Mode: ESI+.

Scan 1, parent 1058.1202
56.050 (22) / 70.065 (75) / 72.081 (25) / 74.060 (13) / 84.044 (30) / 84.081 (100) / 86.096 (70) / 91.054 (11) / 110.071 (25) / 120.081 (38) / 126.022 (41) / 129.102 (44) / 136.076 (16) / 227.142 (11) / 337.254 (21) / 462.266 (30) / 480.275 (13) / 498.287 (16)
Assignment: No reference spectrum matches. No confident formula. Low-mass fragments fit 136.076 C8H10NO+, 110.071 C5H8N3+, 91.054 C7H7+, 86.096 C5H12N+, 84.081 C5H10N+, 84.044 C4H6NO+, 74.060 C3H8NO+, 72.081 C4H10N+, 70.065 C4H8N+, 56.050 C3H6N+. Possible markers: 136.076 (tyrosine immonium), 110.071 (histidine immonium), 86.096 (leucine or isoleucine immonium). Elutes at 344 s.

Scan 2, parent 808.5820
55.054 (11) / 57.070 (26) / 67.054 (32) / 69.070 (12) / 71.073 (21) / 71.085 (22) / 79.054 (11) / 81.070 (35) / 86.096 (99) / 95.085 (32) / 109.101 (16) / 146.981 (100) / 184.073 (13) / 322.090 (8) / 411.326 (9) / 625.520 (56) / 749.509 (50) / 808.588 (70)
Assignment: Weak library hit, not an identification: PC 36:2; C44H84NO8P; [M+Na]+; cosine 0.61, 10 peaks. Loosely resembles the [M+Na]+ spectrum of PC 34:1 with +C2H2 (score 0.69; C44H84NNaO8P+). No confident formula. Losses from the precursor: C3H9N to 749.509. Low-mass fragments fit 109.101 C8H13+, 95.085 C7H11+, 86.096 C5H12N+, 81.070 C6H9+, 79.054 C6H7+, 71.085 C5H11+, 69.070 C5H9+, 67.054 C5H7+, 57.070 C4H9+, 55.054 C4H7+. Elutes at 495 s.

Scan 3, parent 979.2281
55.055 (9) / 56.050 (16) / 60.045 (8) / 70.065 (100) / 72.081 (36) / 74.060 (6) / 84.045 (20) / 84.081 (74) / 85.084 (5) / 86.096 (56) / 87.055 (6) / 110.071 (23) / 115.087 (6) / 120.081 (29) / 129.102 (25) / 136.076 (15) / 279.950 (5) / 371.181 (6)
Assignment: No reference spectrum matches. No confident formula. Low-mass fragments fit 136.076 C8H10NO+, 115.087 C5H11N2O+, 110.071 C5H8N3+, 87.055 C3H7N2O+, 86.096 C5H12N+, 84.081 C5H10N+, 84.045 C4H6NO+, 74.060 C3H8NO+, 72.081 C4H10N+, 70.065 C4H8N+, 60.045 C2H6NO+, 56.050 C3H6N+, 55.055 C4H7+. Possible markers: 110.071 (histidine immonium), 86.096 (leucine or isoleucine immonium), 84.081 (lysine or pipecolate immonium). Elutes at 345 s.

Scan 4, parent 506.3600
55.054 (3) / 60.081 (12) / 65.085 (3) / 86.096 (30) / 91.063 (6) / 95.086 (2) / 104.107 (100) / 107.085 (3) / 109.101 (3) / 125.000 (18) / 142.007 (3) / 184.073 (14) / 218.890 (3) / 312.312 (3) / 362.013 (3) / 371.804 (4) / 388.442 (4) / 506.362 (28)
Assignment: Likely formula C26H52NO6P ([M+H]+, ion C26H53NO6P+). Likely class: Glycerophospholipids. Elutes at 450 s.
Peak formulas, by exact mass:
60.081 = C3H10N+
86.096 = C5H12N+
104.107 = C5H14NO+
125.000 = C2H6O4P+
184.073 = C5H15NO4P+
506.362 = C26H53NO6P+ precursor

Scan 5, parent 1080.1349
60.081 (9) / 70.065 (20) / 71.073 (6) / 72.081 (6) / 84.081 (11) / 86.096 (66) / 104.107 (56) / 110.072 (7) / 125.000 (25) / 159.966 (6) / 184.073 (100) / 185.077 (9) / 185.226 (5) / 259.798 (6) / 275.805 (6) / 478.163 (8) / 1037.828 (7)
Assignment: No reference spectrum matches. No confident formula. Low-mass fragments fit 104.107 C5H14NO+, 86.096 C5H12N+, 84.081 C5H10N+, 72.081 C4H10N+, 70.065 C4H8N+, 60.081 C3H10N+. Possible markers: 104.107 (choline), 70.065 (proline immonium). Elutes at 434 s.

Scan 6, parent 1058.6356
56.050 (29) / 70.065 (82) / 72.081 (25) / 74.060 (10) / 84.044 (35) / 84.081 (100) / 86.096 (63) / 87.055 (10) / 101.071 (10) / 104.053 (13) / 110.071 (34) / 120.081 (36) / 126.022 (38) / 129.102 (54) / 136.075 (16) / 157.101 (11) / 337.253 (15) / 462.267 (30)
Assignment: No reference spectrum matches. No confident formula. Low-mass fragments fit 157.101 C12H13+, 136.075 C8H10NO+, 110.071 C5H8N3+, 101.071 C4H9N2O+, 87.055 C3H7N2O+, 86.096 C5H12N+, 84.081 C5H10N+, 84.044 C4H6NO+, 74.060 C3H8NO+, 72.081 C4H10N+, 70.065 C4H8N+, 56.050 C3H6N+. Possible markers: 136.075 (tyrosine immonium), 110.071 (histidine immonium), 86.096 (leucine or isoleucine immonium). Elutes at 344 s.

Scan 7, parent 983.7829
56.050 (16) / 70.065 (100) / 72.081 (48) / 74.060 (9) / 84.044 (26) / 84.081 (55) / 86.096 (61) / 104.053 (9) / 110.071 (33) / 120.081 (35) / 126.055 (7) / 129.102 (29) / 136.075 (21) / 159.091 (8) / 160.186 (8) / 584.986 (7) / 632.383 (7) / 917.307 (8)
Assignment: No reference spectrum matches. No confident formula. Low-mass fragments fit 159.091 C10H11N2+, 136.075 C8H10NO+, 126.055 C6H8NO2+, 110.071 C5H8N3+, 86.096 C5H12N+, 84.081 C5H10N+, 84.044 C4H6NO+, 74.060 C3H8NO+, 72.081 C4H10N+, 70.065 C4H8N+, 56.050 C3H6N+. Possible markers: 136.075 (tyrosine immonium), 110.071 (histidine immonium), 86.096 (leucine or isoleucine immonium). Elutes at 346 s.

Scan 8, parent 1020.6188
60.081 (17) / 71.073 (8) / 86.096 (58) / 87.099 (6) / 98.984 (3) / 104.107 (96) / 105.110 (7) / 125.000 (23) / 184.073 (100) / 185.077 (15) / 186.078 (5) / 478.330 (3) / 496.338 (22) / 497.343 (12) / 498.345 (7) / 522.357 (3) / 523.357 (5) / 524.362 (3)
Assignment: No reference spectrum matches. No confident formula. Low-mass fragments fit 104.107 C5H14NO+, 86.096 C5H12N+, 60.081 C3H10N+. Possible markers: 104.107 (choline). Elutes at 456 s.

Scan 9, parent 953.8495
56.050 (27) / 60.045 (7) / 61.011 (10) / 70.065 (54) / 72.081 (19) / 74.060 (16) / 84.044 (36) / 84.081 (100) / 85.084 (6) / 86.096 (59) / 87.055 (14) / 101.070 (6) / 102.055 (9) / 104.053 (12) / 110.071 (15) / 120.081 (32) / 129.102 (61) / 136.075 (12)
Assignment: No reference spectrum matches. No confident formula. Low-mass fragments fit 110.071 C5H8N3+, 102.055 C4H8NO2+, 101.070 C4H9N2O+, 87.055 C3H7N2O+, 86.096 C5H12N+, 84.081 C5H10N+, 84.044 C4H6NO+, 74.060 C3H8NO+, 72.081 C4H10N+, 70.065 C4H8N+, 60.045 C2H6NO+, 56.050 C3H6N+. Possible markers: 110.071 (histidine immonium), 86.096 (leucine or isoleucine immonium), 84.081 (lysine or pipecolate immonium). Elutes at 362 s.

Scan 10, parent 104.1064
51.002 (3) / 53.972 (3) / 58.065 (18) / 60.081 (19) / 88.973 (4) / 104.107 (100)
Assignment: Ion formula probably C5H14NO+. Likely class: Organonitrogen compounds. Possibly formed in the source. Elutes at 440 s.
Peak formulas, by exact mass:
58.065 = C3H8N+ loss of C2H6O
60.081 = C3H10N+ loss of C2H4O
104.107 = C5H14NO+ precursor

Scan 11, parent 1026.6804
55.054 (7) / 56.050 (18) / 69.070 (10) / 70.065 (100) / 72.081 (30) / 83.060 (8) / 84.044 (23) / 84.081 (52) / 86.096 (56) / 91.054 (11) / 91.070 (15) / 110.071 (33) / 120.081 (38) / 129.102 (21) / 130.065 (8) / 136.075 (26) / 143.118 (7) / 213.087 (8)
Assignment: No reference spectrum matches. No confident formula. Low-mass fragments fit 143.118 C7H15N2O+, 136.075 C8H10NO+, 130.065 C9H8N+, 110.071 C5H8N3+, 91.054 C7H7+, 86.096 C5H12N+, 84.081 C5H10N+, 84.044 C4H6NO+, 83.060 C4H7N2+, 72.081 C4H10N+, 70.065 C4H8N+, 69.070 C5H9+, 56.050 C3H6N+, 55.054 C4H7+. Possible markers: 136.075 (tyrosine immonium), 110.071 (histidine immonium), 86.096 (leucine or isoleucine immonium). Elutes at 345 s.

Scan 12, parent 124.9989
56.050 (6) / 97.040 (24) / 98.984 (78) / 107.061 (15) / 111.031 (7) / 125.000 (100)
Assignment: Ion formula probably C2H6O4P+. Elutes at 432 s.
Structure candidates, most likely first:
O=P1(O)OCCO1 as [M+H]+: 0.06
2-Hydroxyethyl phosphate, O=P(O)(O)OCCO as [M+H-H2O]+: 0.05
something else: 0.89
Peak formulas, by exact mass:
98.984 = H4O4P+ loss of C2H2
125.000 = C2H6O4P+ precursor

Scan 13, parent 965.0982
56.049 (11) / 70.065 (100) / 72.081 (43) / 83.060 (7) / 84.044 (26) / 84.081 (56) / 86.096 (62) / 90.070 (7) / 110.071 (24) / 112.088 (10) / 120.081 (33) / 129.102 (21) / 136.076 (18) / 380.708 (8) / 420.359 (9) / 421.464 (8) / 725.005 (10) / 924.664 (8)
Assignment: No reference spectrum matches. No confident formula. Low-mass fragments fit 136.076 C8H10NO+, 110.071 C5H8N3+, 86.096 C5H12N+, 84.081 C5H10N+, 84.044 C4H6NO+, 83.060 C4H7N2+, 72.081 C4H10N+, 70.065 C4H8N+, 56.049 C3H6N+. Possible markers: 136.076 (tyrosine immonium), 110.071 (histidine immonium), 86.096 (leucine or isoleucine immonium). Elutes at 348 s.

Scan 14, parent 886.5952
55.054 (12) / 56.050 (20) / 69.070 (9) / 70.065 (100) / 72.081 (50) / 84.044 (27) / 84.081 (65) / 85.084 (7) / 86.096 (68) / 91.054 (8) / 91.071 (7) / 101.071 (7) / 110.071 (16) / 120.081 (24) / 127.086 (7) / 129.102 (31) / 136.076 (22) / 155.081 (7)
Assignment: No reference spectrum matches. No confident formula. Low-mass fragments fit 136.076 C8H10NO+, 127.086 C6H11N2O+, 110.071 C5H8N3+, 101.071 C4H9N2O+, 91.054 C7H7+, 86.096 C5H12N+, 84.081 C5H10N+, 84.044 C4H6NO+, 72.081 C4H10N+, 70.065 C4H8N+, 69.070 C5H9+, 56.050 C3H6N+, 55.054 C4H7+. Possible markers: 136.076 (tyrosine immonium), 110.071 (histidine immonium), 86.096 (leucine or isoleucine immonium). Elutes at 351 s.

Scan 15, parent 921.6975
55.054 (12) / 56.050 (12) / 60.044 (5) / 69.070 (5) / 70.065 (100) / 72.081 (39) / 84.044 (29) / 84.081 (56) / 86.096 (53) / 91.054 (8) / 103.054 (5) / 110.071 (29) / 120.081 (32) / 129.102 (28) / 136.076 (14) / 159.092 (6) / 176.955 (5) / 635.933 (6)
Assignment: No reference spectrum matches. No confident formula. Low-mass fragments fit 159.092 C10H11N2+, 136.076 C8H10NO+, 110.071 C5H8N3+, 103.054 C8H7+, 91.054 C7H7+, 86.096 C5H12N+, 84.081 C5H10N+, 84.044 C4H6NO+, 72.081 C4H10N+, 70.065 C4H8N+, 69.070 C5H9+, 60.044 C2H6NO+, 56.050 C3H6N+, 55.054 C4H7+. Possible markers: 110.071 (histidine immonium), 86.096 (leucine or isoleucine immonium), 84.081 (lysine or pipecolate immonium). Elutes at 349 s.

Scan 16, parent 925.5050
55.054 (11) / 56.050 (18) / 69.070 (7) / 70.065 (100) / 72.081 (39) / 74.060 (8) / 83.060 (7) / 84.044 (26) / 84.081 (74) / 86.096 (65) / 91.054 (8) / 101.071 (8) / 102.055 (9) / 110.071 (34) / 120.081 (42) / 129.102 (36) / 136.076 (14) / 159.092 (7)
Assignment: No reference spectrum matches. No confident formula. Low-mass fragments fit 159.092 C10H11N2+, 136.076 C8H10NO+, 110.071 C5H8N3+, 102.055 C4H8NO2+, 101.071 C4H9N2O+, 91.054 C7H7+, 86.096 C5H12N+, 84.081 C5H10N+, 84.044 C4H6NO+, 83.060 C4H7N2+, 74.060 C3H8NO+, 72.081 C4H10N+, 70.065 C4H8N+, 69.070 C5H9+, 56.050 C3H6N+, 55.054 C4H7+. Possible markers: 110.071 (histidine immonium), 86.096 (leucine or isoleucine immonium), 84.081 (lysine or pipecolate immonium). Elutes at 350 s.

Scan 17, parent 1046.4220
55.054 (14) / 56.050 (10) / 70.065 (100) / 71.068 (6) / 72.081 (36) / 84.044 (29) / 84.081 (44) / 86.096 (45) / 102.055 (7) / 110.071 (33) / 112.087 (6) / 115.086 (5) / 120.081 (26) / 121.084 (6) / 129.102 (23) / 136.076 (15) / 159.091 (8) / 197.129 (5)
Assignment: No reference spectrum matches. No confident formula. Low-mass fragments fit 159.091 C10H11N2+, 136.076 C8H10NO+, 115.086 C5H11N2O+, 112.087 C5H10N3+, 110.071 C5H8N3+, 102.055 C4H8NO2+, 86.096 C5H12N+, 84.081 C5H10N+, 84.044 C4H6NO+, 72.081 C4H10N+, 70.065 C4H8N+, 56.050 C3H6N+, 55.054 C4H7+. Possible markers: 110.071 (histidine immonium), 86.096 (leucine or isoleucine immonium), 84.081 (lysine or pipecolate immonium). Elutes at 346 s.

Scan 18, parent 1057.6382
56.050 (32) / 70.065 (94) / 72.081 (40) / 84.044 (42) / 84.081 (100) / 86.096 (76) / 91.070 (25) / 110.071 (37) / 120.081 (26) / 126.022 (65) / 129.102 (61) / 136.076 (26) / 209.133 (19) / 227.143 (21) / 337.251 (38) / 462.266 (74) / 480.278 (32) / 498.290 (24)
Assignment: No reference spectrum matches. No confident formula. Low-mass fragments fit 136.076 C8H10NO+, 110.071 C5H8N3+, 86.096 C5H12N+, 84.081 C5H10N+, 84.044 C4H6NO+, 72.081 C4H10N+, 70.065 C4H8N+, 56.050 C3H6N+. Possible markers: 136.076 (tyrosine immonium), 110.071 (histidine immonium), 86.096 (leucine or isoleucine immonium). Elutes at 344 s.

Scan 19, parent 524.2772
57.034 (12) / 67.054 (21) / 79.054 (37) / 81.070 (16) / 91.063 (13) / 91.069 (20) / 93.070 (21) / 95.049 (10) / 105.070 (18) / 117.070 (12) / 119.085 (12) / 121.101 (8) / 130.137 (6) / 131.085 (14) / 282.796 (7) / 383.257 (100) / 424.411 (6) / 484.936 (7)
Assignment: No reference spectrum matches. Candidate ion formulas, none certain: C27H43NO7P+, score 0.43. Low-mass fragments fit 131.085 C10H11+, 121.101 C9H13+, 119.085 C9H11+, 117.070 C9H9+, 105.070 C8H9+, 95.049 C6H7O+, 93.070 C7H9+, 81.070 C6H9+, 79.054 C6H7+, 67.054 C5H7+, 57.034 C3H5O+. Elutes at 416 s.

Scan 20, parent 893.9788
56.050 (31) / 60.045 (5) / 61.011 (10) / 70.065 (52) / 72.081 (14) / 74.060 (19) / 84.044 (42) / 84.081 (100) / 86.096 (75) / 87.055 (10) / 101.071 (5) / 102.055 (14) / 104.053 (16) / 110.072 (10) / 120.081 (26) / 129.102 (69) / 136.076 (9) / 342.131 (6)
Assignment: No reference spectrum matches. No confident formula. Low-mass fragments fit 136.076 C8H10NO+, 102.055 C4H8NO2+, 101.071 C4H9N2O+, 87.055 C3H7N2O+, 86.096 C5H12N+, 84.081 C5H10N+, 84.044 C4H6NO+, 74.060 C3H8NO+, 72.081 C4H10N+, 70.065 C4H8N+, 60.045 C2H6NO+, 56.050 C3H6N+. Possible markers: 86.096 (leucine or isoleucine immonium), 84.081 (lysine or pipecolate immonium), 84.044 (glutamate or glutamine fragment). Elutes at 408 s.

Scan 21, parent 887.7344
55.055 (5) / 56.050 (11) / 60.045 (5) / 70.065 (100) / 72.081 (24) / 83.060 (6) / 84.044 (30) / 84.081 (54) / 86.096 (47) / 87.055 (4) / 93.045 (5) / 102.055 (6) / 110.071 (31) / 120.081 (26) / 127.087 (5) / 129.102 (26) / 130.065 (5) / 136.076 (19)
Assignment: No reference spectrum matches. No confident formula. Low-mass fragments fit 136.076 C8H10NO+, 130.065 C9H8N+, 127.087 C6H11N2O+, 110.071 C5H8N3+, 102.055 C4H8NO2+, 93.045 C5H5N2+, 86.096 C5H12N+, 84.081 C5H10N+, 84.044 C4H6NO+, 83.060 C4H7N2+, 72.081 C4H10N+, 70.065 C4H8N+, 56.050 C3H6N+. Possible markers: 136.076 (tyrosine immonium), 110.071 (histidine immonium), 86.096 (leucine or isoleucine immonium). Elutes at 359 s.

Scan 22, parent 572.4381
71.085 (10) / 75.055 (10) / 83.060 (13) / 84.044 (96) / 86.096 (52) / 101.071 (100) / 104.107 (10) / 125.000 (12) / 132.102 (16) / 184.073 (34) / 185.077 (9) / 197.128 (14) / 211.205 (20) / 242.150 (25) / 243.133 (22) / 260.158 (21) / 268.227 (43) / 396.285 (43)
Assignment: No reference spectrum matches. Candidate ion formulas, none certain: C29H58N5O6+, score 0.17. Low-mass fragments fit 132.102 C6H14NO2+, 104.107 C5H14NO+, 101.071 C4H9N2O+, 86.096 C5H12N+, 84.044 C4H6NO+, 83.060 C4H7N2+, 75.055 C2H7N2O+, 71.085 C5H11+. Possible markers: 84.044 (glutamate or glutamine fragment). Elutes at 449 s.

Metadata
Sample origin: Mus musculus
Instrument: Q Exactive
This injection: extract: 70% methanol; material: liver
Study: BAAT knockout mouse metabolome
